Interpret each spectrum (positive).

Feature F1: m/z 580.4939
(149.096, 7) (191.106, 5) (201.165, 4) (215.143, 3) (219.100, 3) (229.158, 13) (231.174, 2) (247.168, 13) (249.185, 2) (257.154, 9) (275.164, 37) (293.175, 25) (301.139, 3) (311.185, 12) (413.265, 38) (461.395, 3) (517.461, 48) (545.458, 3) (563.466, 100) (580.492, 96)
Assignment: Likely formula C35H62O5 ([M+NH4]+, ion C35H66NO5+). Estimated probability 0.88. Retention 409 s.
Annotated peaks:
- 580.492: C35H66NO5+ precursor
- 563.466: C35H63O5+ (loss of NH3)
- 517.461: C34H61O3+ (loss of CH5NO2)
- 311.185: C17H27O5+
- 293.175: C17H25O4+
- 275.164: C17H23O3+
- 257.154: C17H21O2+
- 247.168: C16H23O2+
- 229.158: C16H21O+
- 201.165: C15H21+
- 191.106: C12H15O2+
- 149.096: C10H13O+

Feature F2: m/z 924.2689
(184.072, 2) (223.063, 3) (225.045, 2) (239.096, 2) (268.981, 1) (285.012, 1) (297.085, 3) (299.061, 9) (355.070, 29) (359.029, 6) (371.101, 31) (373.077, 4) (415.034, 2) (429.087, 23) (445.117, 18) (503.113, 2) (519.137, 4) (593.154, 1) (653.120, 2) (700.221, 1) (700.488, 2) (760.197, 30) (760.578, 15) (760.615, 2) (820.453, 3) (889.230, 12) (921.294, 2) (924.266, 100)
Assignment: Reads as siloxane background ion. Estimated probability 0.95. Retention 410 s.

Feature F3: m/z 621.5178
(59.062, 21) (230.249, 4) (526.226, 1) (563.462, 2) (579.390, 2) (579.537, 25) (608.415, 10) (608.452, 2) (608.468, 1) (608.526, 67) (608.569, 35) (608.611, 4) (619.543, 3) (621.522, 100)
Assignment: Best ion formula, uncertain: C37H69N2O5+. Another ion of the same compound would help confirm this. Much of the strong signal is not assigned to this ion. Retention 411 s.

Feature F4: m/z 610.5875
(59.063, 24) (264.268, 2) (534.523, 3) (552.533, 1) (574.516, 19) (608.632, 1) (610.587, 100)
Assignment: Reads as inorganic or metal-containing ion. Estimated probability 0.80. Retention 428 s.

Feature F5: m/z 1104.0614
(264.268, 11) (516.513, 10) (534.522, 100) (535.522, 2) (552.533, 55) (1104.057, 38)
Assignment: Best ion formula, uncertain: C70H139N2O6+. Much of the strong signal is not assigned to this ion. Retention 430 s.

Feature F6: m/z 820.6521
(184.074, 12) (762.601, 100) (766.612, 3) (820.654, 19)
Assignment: Best ion formula, uncertain: C44H91N3O8P+. Another ion of the same compound would help confirm this. Estimated probability 0.64. Retention 442 s.
Annotated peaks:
- 820.654: C44H91N3O8P+ precursor
- 762.601: C42H85NO8P+ (loss of C2H6N2)
- 184.074: C5H15NO4P+

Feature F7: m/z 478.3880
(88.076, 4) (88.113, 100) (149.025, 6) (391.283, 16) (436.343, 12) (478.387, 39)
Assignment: Best ion formula, uncertain: C29H52NO4+. Estimated probability 0.83. Retention 448 s.
Annotated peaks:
- 478.387: C29H52NO4+ precursor
- 436.343: C26H46NO4+ (loss of C3H6)
- 391.283: C24H39O4+ (loss of C5H13N)
- 88.113: C5H14N+
- 88.076: C4H10NO+

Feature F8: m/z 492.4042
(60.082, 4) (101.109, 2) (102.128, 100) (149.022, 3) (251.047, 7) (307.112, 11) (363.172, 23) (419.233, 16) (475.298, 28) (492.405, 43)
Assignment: Best ion formula, uncertain: C30H54NO4+. The call may need more than this one scan. Estimated probability 0.64. Retention 452 s.

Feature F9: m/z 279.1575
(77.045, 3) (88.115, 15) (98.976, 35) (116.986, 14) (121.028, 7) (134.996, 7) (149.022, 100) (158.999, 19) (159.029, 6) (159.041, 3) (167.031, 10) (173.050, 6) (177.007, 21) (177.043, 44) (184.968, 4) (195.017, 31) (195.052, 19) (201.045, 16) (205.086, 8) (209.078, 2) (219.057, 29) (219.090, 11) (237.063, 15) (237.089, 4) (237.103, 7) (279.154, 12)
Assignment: Composition C16H23O4+; not identified further. Much of the strong signal is not assigned to this ion. Retention 453 s.

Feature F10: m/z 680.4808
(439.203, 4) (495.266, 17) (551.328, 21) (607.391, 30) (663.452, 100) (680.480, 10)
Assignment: [M+NH4]+ of C42H63O4P, probably Tris(2,4-di-tert-butylphenyl)phosphate, CC(C)(C)c1ccc(OP(=O)(Oc2ccc(C(C)(C)C)cc2C(C)(C)C)Oc2ccc(C(C)(C)C)cc2C(C)(C)C)c(C(C)(C)C)c1. Estimated probability 0.73. Retention 459 s.
Possible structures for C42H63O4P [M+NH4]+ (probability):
- 73% Tris(2,4-di-tert-butylphenyl)phosphate, CC(C)(C)c1ccc(OP(=O)(Oc2ccc(C(C)(C)C)cc2C(C)(C)C)Oc2ccc(C(C)(C)C)cc2C(C)(C)C)c(C(C)(C)C)c1
- 27% something else
Annotated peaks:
- 680.480: C42H67NO4P+ precursor
- 663.452: C42H64O4P+ (loss of NH3)
- 607.391: C38H56O4P+ (loss of C4H11N)
- 551.328: C34H48O4P+ (loss of C8H19N)
- 495.266: C30H40O4P+ (loss of C12H27N)

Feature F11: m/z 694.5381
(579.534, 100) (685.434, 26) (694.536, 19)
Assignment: Composition C37H77NO8P+; not identified further. Retention 462 s.

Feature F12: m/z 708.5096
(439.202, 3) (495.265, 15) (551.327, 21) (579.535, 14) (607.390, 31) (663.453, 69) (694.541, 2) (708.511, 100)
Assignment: Precursor loses C2H7N to 663.453. Candidate ion formulas, none certain: C42H72NNaO4P+ 0.12. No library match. Retention 462 s.

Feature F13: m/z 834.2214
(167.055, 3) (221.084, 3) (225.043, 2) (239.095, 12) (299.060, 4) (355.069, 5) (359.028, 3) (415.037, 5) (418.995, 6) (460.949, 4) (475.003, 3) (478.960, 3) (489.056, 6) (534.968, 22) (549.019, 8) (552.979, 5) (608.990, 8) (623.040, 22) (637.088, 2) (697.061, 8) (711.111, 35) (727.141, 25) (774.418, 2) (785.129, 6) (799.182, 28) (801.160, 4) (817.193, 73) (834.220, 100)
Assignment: Precursor loses NH3 to 817.193, H2O + NH3 to 799.182. No confident formula. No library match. Retention 468 s.

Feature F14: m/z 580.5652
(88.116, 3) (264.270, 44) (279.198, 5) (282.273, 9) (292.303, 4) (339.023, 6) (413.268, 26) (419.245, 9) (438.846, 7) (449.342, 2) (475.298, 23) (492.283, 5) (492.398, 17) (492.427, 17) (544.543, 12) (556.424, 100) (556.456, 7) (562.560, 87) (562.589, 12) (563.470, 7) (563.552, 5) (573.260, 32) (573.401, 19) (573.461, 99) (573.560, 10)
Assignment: Composition C37H74NO3+; not identified further. Retention 469 s.

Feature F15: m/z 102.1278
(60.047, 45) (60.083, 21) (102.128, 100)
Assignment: Best ion formula, uncertain: C6H16N+. Retention 478 s.

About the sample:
Run type: standard
Material: lipid standards
Dataset: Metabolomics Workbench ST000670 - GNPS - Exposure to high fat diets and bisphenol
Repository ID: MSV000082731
